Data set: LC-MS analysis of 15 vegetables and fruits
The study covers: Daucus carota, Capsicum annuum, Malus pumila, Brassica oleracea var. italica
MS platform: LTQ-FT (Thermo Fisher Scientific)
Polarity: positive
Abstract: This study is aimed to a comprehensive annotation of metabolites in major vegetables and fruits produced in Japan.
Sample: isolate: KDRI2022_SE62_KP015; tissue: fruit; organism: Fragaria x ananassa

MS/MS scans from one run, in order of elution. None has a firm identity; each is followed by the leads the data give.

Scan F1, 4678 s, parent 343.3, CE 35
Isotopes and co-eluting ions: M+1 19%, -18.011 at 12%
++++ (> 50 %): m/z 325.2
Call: Tentative composition C20H39O2S+. The call may need more than this one scan.

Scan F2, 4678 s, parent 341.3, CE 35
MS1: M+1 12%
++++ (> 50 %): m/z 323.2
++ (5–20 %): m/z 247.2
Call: Tentative composition C23H33O2+. The call may need more than this one scan.

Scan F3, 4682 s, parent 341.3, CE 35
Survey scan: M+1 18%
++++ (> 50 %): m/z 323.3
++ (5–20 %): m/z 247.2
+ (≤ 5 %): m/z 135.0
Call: Tentative composition C23H33O2+. The call may need more than this one scan.

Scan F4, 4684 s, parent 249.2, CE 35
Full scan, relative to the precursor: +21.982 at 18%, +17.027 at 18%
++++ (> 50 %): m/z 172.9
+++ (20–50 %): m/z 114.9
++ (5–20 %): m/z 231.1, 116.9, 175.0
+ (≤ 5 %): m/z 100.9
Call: Tentative composition C13H29O4+. The call may need more than this one scan.

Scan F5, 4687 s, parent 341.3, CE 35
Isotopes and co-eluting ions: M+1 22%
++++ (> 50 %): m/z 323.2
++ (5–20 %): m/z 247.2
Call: Tentative composition C23H33O2+. The call may need more than this one scan.

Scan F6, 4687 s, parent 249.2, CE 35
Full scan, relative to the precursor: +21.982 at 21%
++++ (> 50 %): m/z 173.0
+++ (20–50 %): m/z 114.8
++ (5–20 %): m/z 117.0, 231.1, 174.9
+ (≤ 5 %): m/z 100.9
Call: Tentative composition C13H29O4+. The call may need more than this one scan.

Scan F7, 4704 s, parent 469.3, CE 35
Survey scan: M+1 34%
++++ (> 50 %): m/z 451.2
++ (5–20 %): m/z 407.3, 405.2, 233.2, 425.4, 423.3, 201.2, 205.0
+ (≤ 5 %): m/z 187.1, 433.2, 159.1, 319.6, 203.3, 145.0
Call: Tentative composition C30H45O4+. The call may need more than this one scan.

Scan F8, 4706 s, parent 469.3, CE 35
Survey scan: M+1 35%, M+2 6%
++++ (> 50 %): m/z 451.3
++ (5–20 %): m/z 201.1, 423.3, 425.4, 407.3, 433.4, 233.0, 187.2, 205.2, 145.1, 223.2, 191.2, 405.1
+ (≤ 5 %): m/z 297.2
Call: Tentative composition C30H45O4+. The call may need more than this one scan.

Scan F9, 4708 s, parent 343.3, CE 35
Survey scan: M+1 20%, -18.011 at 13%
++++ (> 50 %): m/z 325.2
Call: Tentative composition C20H39O2S+. The call may need more than this one scan.

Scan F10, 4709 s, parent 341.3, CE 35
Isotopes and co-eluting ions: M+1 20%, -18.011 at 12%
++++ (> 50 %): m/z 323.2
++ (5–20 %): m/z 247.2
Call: Tentative composition C23H33O2+. The call may need more than this one scan.

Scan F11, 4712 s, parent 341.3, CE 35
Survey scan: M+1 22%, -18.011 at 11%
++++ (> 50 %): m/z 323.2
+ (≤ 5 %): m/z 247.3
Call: Tentative composition C23H33O2+. The call may need more than this one scan.

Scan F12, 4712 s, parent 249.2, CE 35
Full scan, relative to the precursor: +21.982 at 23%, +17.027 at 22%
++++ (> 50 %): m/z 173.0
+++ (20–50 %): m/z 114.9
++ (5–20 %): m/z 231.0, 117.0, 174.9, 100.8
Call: Tentative composition C13H29O4+. The call may need more than this one scan.

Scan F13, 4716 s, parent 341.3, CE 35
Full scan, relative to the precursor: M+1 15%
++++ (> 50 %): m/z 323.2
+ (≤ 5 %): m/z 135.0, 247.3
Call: Tentative composition C23H33O2+. The call may need more than this one scan.

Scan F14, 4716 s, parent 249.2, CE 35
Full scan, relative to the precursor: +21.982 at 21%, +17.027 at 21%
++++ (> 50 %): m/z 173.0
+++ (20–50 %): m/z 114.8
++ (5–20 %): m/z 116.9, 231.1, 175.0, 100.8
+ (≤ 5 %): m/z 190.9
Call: Tentative composition C13H29O4+. The call may need more than this one scan.

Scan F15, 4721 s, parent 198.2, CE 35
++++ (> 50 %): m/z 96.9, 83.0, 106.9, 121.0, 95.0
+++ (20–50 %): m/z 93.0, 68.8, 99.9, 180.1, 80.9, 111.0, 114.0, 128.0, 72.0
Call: Tentative composition C12H24NO+. The call may need more than this one scan.

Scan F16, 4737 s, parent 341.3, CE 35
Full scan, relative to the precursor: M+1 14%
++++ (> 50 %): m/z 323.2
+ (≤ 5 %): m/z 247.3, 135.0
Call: Tentative composition C23H33O2+. The call may need more than this one scan.

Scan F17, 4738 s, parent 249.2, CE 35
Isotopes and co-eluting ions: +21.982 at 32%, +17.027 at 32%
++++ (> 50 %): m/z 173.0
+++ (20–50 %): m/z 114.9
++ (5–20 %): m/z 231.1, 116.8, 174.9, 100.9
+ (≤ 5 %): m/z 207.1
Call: Tentative composition C13H29O4+. The call may need more than this one scan.

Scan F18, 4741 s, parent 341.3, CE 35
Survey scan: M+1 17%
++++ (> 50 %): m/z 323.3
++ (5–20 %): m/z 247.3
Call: Tentative composition C23H33O2+. The call may need more than this one scan.

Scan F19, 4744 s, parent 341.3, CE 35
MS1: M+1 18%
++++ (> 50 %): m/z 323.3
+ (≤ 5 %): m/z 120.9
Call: Tentative composition C23H33O2+. The call may need more than this one scan.

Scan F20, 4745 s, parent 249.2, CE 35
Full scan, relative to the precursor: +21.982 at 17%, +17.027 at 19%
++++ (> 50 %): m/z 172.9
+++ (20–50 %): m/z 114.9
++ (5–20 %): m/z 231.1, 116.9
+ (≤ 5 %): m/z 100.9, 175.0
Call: Tentative composition C13H29O4+. The call may need more than this one scan.

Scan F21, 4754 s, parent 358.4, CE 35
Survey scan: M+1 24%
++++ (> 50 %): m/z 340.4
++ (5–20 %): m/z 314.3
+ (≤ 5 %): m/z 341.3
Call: Tentative composition C22H48NO2+. The call may need more than this one scan.

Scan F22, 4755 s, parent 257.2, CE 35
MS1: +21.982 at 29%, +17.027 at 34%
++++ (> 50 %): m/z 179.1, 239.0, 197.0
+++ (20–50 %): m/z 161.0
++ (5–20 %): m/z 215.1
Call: Tentative composition C14H25O4+. The call may need more than this one scan.

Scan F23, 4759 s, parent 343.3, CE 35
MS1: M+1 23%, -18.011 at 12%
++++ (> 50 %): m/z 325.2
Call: Tentative composition C20H39O2S+. The call may need more than this one scan.

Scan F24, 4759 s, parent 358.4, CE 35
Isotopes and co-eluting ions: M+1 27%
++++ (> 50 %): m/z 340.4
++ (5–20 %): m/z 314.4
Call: Tentative composition C22H48NO2+. The call may need more than this one scan.

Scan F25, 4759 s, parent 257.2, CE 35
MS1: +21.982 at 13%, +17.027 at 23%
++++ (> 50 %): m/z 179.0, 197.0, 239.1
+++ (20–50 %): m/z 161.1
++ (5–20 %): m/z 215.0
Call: Tentative composition C14H25O4+. The call may need more than this one scan.

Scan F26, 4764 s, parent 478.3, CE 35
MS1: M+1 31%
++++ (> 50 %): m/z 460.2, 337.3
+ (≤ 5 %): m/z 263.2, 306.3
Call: Tentative composition C23H45NO7P+. The call may need more than this one scan.

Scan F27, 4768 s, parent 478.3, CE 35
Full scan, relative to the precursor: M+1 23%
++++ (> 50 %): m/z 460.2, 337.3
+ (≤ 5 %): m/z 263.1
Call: Tentative composition C23H45NO7P+. The call may need more than this one scan.

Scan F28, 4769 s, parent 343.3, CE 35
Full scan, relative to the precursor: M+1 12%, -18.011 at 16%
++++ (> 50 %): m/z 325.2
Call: Tentative composition C20H39O2S+. The call may need more than this one scan.

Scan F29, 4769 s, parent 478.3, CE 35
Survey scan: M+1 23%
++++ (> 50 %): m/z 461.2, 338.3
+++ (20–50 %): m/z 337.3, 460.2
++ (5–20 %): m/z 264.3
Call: Tentative composition C23H45NO7P+. The call may need more than this one scan.
